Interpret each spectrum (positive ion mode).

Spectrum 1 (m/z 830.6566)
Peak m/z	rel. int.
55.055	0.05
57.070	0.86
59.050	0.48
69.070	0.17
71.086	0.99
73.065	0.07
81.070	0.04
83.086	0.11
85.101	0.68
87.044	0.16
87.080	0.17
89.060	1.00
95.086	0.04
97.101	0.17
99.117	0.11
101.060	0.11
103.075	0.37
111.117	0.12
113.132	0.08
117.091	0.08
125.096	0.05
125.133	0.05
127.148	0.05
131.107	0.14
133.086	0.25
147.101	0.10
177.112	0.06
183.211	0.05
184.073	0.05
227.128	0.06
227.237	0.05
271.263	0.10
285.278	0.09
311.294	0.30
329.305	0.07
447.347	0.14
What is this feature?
Tentative composition C43H92NO13+. Confidence 0.52. Observed at 363 s.
Chance of each structure for C43H88O13 [M+NH4]+: CCCCCCCCCCCCCOCC(C)OCC(C)OCC(C)OCC(C)OCC(C)OCC(C)OCCOCCOCCOCCOCCOCCO 11%; CCCCCCCCCCCCCCOCC(C)OCC(C)OCC(C)OCC(C)OCC(C)OCCOCCOCCOCCOCCOCCOCCO (in silico) 3%; something else 86%
Peak formulas, by exact mass: 55.055 C4H7+; 57.070 C4H9+; 59.050 C3H7O+; 69.070 C5H9+; 71.086 C5H11+; 73.065 C4H9O+; 81.070 C6H9+; 83.086 C6H11+; 85.101 C6H13+; 87.044 C4H7O2+; 87.080 C5H11O+; 89.060 C4H9O2+; 97.101 C7H13+; 99.117 C7H15+; 101.060 C5H9O2+; 103.075 C5H11O2+; 111.117 C8H15+; 113.132 C8H17+; 117.091 C6H13O2+; 125.096 C8H13O+; 125.133 C9H17+; 127.148 C9H19+; 131.107 C7H15O2+; 133.086 C6H13O3+; 147.101 C7H15O3+; 177.112 C8H17O4+; 183.211 C13H27+; 227.128 C12H19O4+; 227.237 C15H31O+; 271.263 C17H35O2+; 285.278 C18H37O2+; 311.294 C20H39O2+; 329.305 C20H41O3+; 447.347 C28H47O4+

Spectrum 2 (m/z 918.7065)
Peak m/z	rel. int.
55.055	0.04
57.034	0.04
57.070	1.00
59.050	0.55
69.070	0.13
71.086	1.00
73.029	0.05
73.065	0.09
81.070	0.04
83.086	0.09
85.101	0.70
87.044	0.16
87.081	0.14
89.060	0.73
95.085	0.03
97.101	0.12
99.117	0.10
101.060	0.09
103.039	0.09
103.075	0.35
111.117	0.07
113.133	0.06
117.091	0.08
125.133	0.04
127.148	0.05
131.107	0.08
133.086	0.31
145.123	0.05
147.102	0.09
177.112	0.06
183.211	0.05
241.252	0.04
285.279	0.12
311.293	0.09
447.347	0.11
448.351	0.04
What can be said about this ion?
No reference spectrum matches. No confident formula. Fragments with one fitting formula: 127.148 C9H19+, 113.133 C8H17+, 111.117 C8H15+, 103.039 C4H7O3+, 99.117 C7H15+, 97.101 C7H13+, 89.060 C4H9O2+, 87.044 C4H7O2+, 85.101 C6H13+, 83.086 C6H11+, 73.065 C4H9O+, 73.029 C3H5O2+, 71.086 C5H11+, 69.070 C5H9+, 59.050 C3H7O+, 57.070 C4H9+. Commonly read as 89.060 (polyethylene glycol unit), though other structures fit. Observed at 364 s.

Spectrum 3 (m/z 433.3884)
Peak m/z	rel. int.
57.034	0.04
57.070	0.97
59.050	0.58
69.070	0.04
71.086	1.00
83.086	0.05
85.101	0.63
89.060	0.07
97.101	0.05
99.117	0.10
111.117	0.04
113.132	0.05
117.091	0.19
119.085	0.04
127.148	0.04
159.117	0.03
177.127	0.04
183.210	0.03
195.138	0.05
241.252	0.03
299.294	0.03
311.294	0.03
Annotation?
C25H53O5+; most likely C25H52O5 as [M+H]+. No structure assigned. Class: Organooxygen compounds. Confidence 0.87. Observed at 366 s.
Chance of each structure for C25H52O5 [M+H]+: CCCCCCCCCCCCCOCC(C)OCC(C)OCC(C)OCC(C)O (in silico) 16%; something else 84%
Peak formulas, by exact mass: 57.034 C3H5O+; 57.070 C4H9+; 59.050 C3H7O+; 69.070 C5H9+; 71.086 C5H11+; 83.086 C6H11+; 85.101 C6H13+; 97.101 C7H13+; 99.117 C7H15+; 113.132 C8H17+; 117.091 C6H13O2+; 119.085 C9H11+; 177.127 C12H17O+; 195.138 C12H19O2+

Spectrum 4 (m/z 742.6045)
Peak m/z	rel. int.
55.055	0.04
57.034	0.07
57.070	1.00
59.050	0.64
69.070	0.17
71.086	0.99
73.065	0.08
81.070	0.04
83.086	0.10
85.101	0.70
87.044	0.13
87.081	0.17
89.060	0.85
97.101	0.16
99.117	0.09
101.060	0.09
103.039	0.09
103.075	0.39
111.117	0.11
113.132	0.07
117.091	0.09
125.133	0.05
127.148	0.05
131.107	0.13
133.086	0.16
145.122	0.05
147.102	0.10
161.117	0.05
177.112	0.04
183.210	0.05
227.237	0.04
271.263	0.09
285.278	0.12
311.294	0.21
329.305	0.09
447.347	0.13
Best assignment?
[M+NH4]+ of C39H80O11; a weak lead is CCCCCCCCCCCCCOCC(C)OCC(C)OCC(C)OCC(C)OCC(C)OCC(C)OCCOCCOCCOCCO or something close to it. Class: Organooxygen compounds. Confidence 0.50. Observed at 366 s.
Chance of each structure for C39H80O11 [M+NH4]+: CCCCCCCCCCCCCOCC(C)OCC(C)OCC(C)OCC(C)OCC(C)OCC(C)OCCOCCOCCOCCO 23%; CCCCCCCCCCCCCCCOCC(C)OCC(C)OCC(C)OCC(C)OCCOCCOCCOCCOCCOCCO 7%; CCCCCCCCCCCCCCOCC(C)OCC(C)OCC(C)OCC(C)OCC(C)OCCOCCOCCOCCOCCO 4%; something else 66%
Peak formulas, by exact mass: 57.034 C3H5O+; 57.070 C4H9+; 59.050 C3H7O+; 69.070 C5H9+; 71.086 C5H11+; 73.065 C4H9O+; 83.086 C6H11+; 85.101 C6H13+; 87.044 C4H7O2+; 87.081 C5H11O+; 97.101 C7H13+; 99.117 C7H15+; 101.060 C5H9O2+; 103.039 C4H7O3+; 103.075 C5H11O2+; 111.117 C8H15+; 113.132 C8H17+; 117.091 C6H13O2+; 125.133 C9H17+; 127.148 C9H19+; 131.107 C7H15O2+; 145.122 C8H17O2+; 147.102 C7H15O3+; 161.117 C8H17O3+; 183.210 C13H27+; 227.237 C15H31O+; 271.263 C17H35O2+; 285.278 C18H37O2+; 311.294 C20H39O2+; 329.305 C20H41O3+

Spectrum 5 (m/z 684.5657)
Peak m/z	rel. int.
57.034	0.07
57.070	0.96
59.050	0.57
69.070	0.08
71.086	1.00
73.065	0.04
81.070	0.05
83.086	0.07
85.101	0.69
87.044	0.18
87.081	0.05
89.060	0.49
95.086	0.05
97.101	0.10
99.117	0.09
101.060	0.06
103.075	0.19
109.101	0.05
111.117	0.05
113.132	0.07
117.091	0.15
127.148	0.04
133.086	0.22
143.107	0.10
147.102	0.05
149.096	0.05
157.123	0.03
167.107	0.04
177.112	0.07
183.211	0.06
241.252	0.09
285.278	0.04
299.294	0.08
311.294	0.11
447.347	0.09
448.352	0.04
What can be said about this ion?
C36H78NO10+; most likely C36H74O10 as [M+NH4]+. No structure assigned. Class: Organooxygen compounds. A better scan would help confirm this. Confidence 0.92. Observed at 367 s.
Chance of each structure for C36H74O10 [M+NH4]+: CCCCCCCCCCCCOCC(C)OCC(C)OCC(C)OCC(C)OCC(C)OCC(C)OCCOCCOCCO 21%; CCCCCCCCCCCCCCCCCCOCCOCCOCCOCCOCCOCCOCCOCCOCCO 6%; CCCCCCCCCCCCCCOCC(C)OCC(C)OCC(C)OCC(C)OCCOCCOCCOCCOCCO 4%; something else 69%
Peak formulas, by exact mass: 57.034 C3H5O+; 57.070 C4H9+; 59.050 C3H7O+; 69.070 C5H9+; 71.086 C5H11+; 81.070 C6H9+; 83.086 C6H11+; 85.101 C6H13+; 87.044 C4H7O2+; 87.081 C5H11O+; 95.086 C7H11+; 97.101 C7H13+; 99.117 C7H15+; 101.060 C5H9O2+; 103.075 C5H11O2+; 109.101 C8H13+; 111.117 C8H15+; 113.132 C8H17+; 117.091 C6H13O2+; 127.148 C9H19+; 143.107 C8H15O2+; 147.102 C7H15O3+; 149.096 C10H13O+; 167.107 C10H15O2+; 183.211 C13H27+; 241.252 C16H33O+; 299.294 C19H39O2+; 311.294 C20H39O2+

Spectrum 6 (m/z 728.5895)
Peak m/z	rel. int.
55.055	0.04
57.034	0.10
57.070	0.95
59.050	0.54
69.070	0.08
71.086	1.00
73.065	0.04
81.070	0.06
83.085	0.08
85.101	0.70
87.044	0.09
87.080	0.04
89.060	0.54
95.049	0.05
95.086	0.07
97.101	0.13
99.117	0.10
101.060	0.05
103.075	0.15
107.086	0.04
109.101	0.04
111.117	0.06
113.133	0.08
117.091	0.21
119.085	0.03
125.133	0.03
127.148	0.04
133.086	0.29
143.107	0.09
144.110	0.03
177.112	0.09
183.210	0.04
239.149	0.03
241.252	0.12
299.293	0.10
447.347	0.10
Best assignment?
C38H82NO11+; most likely C38H78O11 as [M+NH4]+. No structure assigned. A better scan would help confirm this. Confidence 0.77. Observed at 368 s.
Chance of each structure for C38H78O11 [M+NH4]+: CCCCCCCCCCCCCOCC(C)OCC(C)OCC(C)OCC(C)OCC(C)OCCOCCOCCOCCOCCO 17%; CCCCCCCCCCCCOCC(C)OCC(C)OCC(C)OCC(C)OCC(C)OCC(C)OCCOCCOCCOCCO 6%; CCCCCCCCCCCCCCOCC(C)OCC(C)OCC(C)OCC(C)OCCOCCOCCOCCOCCOCCO 3%; something else 74%
Peak formulas, by exact mass: 55.055 C4H7+; 57.034 C3H5O+; 57.070 C4H9+; 59.050 C3H7O+; 69.070 C5H9+; 71.086 C5H11+; 81.070 C6H9+; 83.085 C6H11+; 85.101 C6H13+; 87.044 C4H7O2+; 87.080 C5H11O+; 95.049 C6H7O+; 95.086 C7H11+; 97.101 C7H13+; 99.117 C7H15+; 101.060 C5H9O2+; 103.075 C5H11O2+; 111.117 C8H15+; 113.133 C8H17+; 117.091 C6H13O2+; 127.148 C9H19+; 143.107 C8H15O2+; 183.210 C13H27+; 241.252 C16H33O+; 299.293 C19H39O2+

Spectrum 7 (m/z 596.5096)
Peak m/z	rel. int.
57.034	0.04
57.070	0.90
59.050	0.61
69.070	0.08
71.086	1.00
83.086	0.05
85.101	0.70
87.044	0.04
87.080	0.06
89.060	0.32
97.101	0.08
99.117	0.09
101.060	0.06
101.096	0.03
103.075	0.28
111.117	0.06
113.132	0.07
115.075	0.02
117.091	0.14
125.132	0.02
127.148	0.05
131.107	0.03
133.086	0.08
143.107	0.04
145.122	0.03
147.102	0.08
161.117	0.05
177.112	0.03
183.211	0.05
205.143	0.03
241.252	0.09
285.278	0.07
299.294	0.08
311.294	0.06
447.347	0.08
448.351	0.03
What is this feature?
[M+NH4]+ of C32H66O8; a weak lead is CCCCCCCCCCCCCOCC(C)OCC(C)OCC(C)OCC(C)OCC(C)OCCOCCO or something close to it. Class: Organooxygen compounds. Confidence 0.51. Observed at 368 s.
Chance of each structure for C32H66O8 [M+NH4]+: CCCCCCCCCCCCCOCC(C)OCC(C)OCC(C)OCC(C)OCC(C)OCCOCCO 25%; CCCCCCCCCCCCCCOCC(C)OCC(C)OCC(C)OCC(C)OCCOCCOCCO 3%; something else 72%
Peak formulas, by exact mass: 57.070 C4H9+; 59.050 C3H7O+; 69.070 C5H9+; 71.086 C5H11+; 83.086 C6H11+; 85.101 C6H13+; 87.080 C5H11O+; 97.101 C7H13+; 99.117 C7H15+; 101.060 C5H9O2+; 103.075 C5H11O2+; 111.117 C8H15+; 113.132 C8H17+; 117.091 C6H13O2+; 127.148 C9H19+; 147.102 C7H15O3+; 161.117 C8H17O3+; 183.211 C13H27+; 241.252 C16H33O+; 285.278 C18H37O2+; 299.294 C19H39O2+; 311.294 C20H39O2+

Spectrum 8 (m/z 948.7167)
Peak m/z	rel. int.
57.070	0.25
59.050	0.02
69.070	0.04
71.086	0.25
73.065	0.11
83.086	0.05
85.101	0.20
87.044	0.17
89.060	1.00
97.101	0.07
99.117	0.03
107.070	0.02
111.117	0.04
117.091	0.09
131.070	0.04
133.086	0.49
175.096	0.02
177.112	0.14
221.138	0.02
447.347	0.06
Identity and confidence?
C48H102NO16+; most likely C48H98O16 as [M+NH4]+. No structure assigned. Confidence 0.87. Observed at 369 s.
Chance of each structure for C48H98O16 [M+NH4]+: CCCCCCCCCCCCCCCCCCOCCOCCOCCOCCOCCOCCOCCOCCOCCOCCOCCOCCOCCOCCOCCO 48%; something else 52%
Peak formulas, by exact mass: 57.070 C4H9+; 71.086 C5H11+; 73.065 C4H9O+; 83.086 C6H11+; 85.101 C6H13+; 87.044 C4H7O2+; 89.060 C4H9O2+; 97.101 C7H13+; 117.091 C6H13O2+; 133.086 C6H13O3+; 177.112 C8H17O4+; 447.347 C28H47O4+

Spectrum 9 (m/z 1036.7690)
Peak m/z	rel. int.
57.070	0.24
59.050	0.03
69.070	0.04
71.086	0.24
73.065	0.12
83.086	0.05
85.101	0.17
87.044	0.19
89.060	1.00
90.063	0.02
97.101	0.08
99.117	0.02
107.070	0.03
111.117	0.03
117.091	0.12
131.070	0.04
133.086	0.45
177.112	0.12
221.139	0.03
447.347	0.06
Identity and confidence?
C52H110NO18+; most likely C52H106O18 as [M+NH4]+. No structure assigned. Confidence 0.82. Observed at 369 s.
Chance of each structure for C52H106O18 [M+NH4]+: CCCCCCCCCCCCCCCCCCOCCOCCOCCOCCOCCOCCOCCOCCOCCOCCOCCOCCOCCOCCOCCOCCOCCO 48%; something else 52%
Peak formulas, by exact mass: 57.070 C4H9+; 71.086 C5H11+; 73.065 C4H9O+; 83.086 C6H11+; 85.101 C6H13+; 87.044 C4H7O2+; 89.060 C4H9O2+; 97.101 C7H13+; 117.091 C6H13O2+; 131.070 C6H11O3+; 133.086 C6H13O3+; 177.112 C8H17O4+; 447.347 C28H47O4+

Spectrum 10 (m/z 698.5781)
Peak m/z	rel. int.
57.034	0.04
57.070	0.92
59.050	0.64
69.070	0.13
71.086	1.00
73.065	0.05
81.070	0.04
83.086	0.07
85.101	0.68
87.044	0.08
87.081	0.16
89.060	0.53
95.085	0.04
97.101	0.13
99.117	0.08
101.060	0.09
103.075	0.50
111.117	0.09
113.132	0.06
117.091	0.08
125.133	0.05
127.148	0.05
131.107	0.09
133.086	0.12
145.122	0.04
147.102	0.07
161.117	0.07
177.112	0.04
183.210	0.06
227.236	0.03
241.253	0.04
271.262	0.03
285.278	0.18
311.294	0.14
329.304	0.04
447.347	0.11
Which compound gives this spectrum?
Tentative composition C37H80NO10+. Confidence 0.56. Observed at 370 s.
Chance of each structure for C37H76O10 [M+NH4]+: CCCCCCCCCCCCCOCC(C)OCC(C)OCC(C)OCC(C)OCC(C)OCC(C)OCCOCCOCCO 20%; CCCCCCCCCCCCCCCOCC(C)OCC(C)OCC(C)OCC(C)OCCOCCOCCOCCOCCO 5%; CCCCCCCCCCCCCCOCC(C)OCC(C)OCC(C)OCC(C)OCC(C)OCCOCCOCCOCCO 4%; something else 71%
Peak formulas, by exact mass: 57.034 C3H5O+; 57.070 C4H9+; 59.050 C3H7O+; 69.070 C5H9+; 71.086 C5H11+; 73.065 C4H9O+; 83.086 C6H11+; 85.101 C6H13+; 87.044 C4H7O2+; 87.081 C5H11O+; 97.101 C7H13+; 99.117 C7H15+; 101.060 C5H9O2+; 103.075 C5H11O2+; 111.117 C8H15+; 113.132 C8H17+; 117.091 C6H13O2+; 125.133 C9H17+; 127.148 C9H19+; 131.107 C7H15O2+; 145.122 C8H17O2+; 147.102 C7H15O3+; 161.117 C8H17O3+; 183.210 C13H27+; 241.253 C16H33O+; 285.278 C18H37O2+; 311.294 C20H39O2+; 329.304 C20H41O3+

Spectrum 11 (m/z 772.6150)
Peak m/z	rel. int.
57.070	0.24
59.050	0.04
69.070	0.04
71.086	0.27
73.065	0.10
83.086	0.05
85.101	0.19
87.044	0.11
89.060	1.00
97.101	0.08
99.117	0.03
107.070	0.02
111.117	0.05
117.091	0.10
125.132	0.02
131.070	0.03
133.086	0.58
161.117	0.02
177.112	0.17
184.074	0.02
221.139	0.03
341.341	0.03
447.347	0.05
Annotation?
[M+NH4]+ of C40H82O12; a weak lead is CCCCCCCCCCCCCCCCCCOCCOCCOCCOCCOCCOCCOCCOCCOCCOCCOCCO or something close to it. Class: Organooxygen compounds. Confidence 0.58. Observed at 371 s.
Chance of each structure for C40H82O12 [M+NH4]+: CCCCCCCCCCCCCCCCCCOCCOCCOCCOCCOCCOCCOCCOCCOCCOCCOCCO 58%; something else 42%
Peak formulas, by exact mass: 57.070 C4H9+; 71.086 C5H11+; 73.065 C4H9O+; 83.086 C6H11+; 85.101 C6H13+; 87.044 C4H7O2+; 89.060 C4H9O2+; 97.101 C7H13+; 111.117 C8H15+; 117.091 C6H13O2+; 133.086 C6H13O3+; 177.112 C8H17O4+

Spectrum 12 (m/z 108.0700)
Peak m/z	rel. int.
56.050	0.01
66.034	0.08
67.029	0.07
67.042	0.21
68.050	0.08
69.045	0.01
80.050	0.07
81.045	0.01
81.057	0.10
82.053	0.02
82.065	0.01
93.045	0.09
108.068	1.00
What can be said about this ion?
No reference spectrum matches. No confident formula. Fragments with one fitting formula: 93.045 C5H5N2+, 81.045 C4H5N2+, 80.050 C5H6N+, 68.050 C4H6N+, 67.029 C3H3N2+, 66.034 C4H4N+. Observed at 371 s.

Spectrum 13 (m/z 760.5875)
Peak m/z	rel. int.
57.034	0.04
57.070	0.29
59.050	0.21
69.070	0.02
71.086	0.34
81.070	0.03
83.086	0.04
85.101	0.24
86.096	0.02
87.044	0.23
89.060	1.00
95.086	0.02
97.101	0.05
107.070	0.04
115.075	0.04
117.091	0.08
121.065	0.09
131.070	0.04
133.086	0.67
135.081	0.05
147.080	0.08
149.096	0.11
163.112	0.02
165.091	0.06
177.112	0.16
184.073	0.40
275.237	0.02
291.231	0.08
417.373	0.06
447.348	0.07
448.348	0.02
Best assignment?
Ion formula C42H83NO8P+; adduct and structure open. Class: Glycerophospholipids. A better scan would help confirm this. Confidence 0.92. Observed at 371 s.
Peak formulas, by exact mass: 57.070 C4H9+; 59.050 C3H7O+; 71.086 C5H11+; 85.101 C6H13+; 87.044 C4H7O2+; 97.101 C7H13+; 115.075 C6H11O2+; 117.091 C6H13O2+; 121.065 C8H9O+; 135.081 C9H11O+; 147.080 C10H11O+; 149.096 C10H13O+; 165.091 C10H13O2+; 184.073 C5H15NO4P+; 291.231 C19H31O2+; 417.373 C28H49O2+

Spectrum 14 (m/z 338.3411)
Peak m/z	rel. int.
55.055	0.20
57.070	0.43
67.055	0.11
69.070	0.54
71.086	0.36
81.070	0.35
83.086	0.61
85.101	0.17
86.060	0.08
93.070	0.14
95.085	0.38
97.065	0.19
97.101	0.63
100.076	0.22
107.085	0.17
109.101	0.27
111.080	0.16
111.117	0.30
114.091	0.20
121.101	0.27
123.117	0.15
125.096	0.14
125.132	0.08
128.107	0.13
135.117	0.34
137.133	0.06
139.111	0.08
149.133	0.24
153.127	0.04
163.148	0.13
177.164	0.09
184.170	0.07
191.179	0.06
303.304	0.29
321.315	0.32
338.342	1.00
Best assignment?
C22H44NO+; most likely C22H43NO as [M+H]+. No structure assigned. Class: Fatty Acyls. Confidence 0.95. Observed at 372 s.
Peak formulas, by exact mass: 55.055 C4H7+; 57.070 C4H9+; 67.055 C5H7+; 69.070 C5H9+; 71.086 C5H11+; 81.070 C6H9+; 83.086 C6H11+; 85.101 C6H13+; 86.060 C4H8NO+; 93.070 C7H9+; 95.085 C7H11+; 97.065 C6H9O+; 97.101 C7H13+; 100.076 C5H10NO+; 107.085 C8H11+; 109.101 C8H13+; 111.080 C7H11O+; 111.117 C8H15+; 114.091 C6H12NO+; 121.101 C9H13+; 123.117 C9H15+; 125.096 C8H13O+; 125.132 C9H17+; 128.107 C7H14NO+; 135.117 C10H15+; 137.133 C10H17+; 139.111 C9H15O+; 149.133 C11H17+; 153.127 C10H17O+; 163.148 C12H19+; 177.164 C13H21+; 184.170 C11H22NO+; 303.304 C22H39+ loss of H2O + NH3; 321.315 C22H41O+ loss of NH3; 338.342 precursor

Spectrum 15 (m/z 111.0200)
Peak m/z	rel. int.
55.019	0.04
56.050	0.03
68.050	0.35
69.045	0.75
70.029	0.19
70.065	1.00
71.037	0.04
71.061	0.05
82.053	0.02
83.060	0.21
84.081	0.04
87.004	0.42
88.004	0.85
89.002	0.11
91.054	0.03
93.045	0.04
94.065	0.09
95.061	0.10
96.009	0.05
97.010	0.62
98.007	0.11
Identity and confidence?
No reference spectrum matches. No confident formula. Observed at 372 s.

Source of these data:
Source: Homo sapiens
Instrument: Q Exactive
Clinical group: healthy
Extract: ethanol-water (9:1)
Method: C18 positive ESI, Q Exactive
Material: anal region
Data set: Amerindians UrbanizationGradient
Tags: feces, urine, skin, urban
